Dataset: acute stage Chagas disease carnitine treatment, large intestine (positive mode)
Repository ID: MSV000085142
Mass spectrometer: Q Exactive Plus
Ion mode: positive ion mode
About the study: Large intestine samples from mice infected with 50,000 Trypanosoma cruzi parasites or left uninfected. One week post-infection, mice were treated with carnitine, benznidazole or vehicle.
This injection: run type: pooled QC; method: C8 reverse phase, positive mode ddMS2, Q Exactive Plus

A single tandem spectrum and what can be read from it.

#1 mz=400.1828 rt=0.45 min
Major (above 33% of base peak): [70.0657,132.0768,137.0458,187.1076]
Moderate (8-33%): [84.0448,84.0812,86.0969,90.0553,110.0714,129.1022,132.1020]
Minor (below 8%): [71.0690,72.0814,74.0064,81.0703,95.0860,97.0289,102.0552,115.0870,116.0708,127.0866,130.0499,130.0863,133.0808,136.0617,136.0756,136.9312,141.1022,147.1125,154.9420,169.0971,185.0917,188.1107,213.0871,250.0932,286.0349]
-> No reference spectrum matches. Tentative formulas, best first: C16H26N5O7+ 0.16. Fragments with one fitting formula: 90.0553 C3H8NO2+, 84.0812 C5H10N+, 70.0657 C4H8N+.
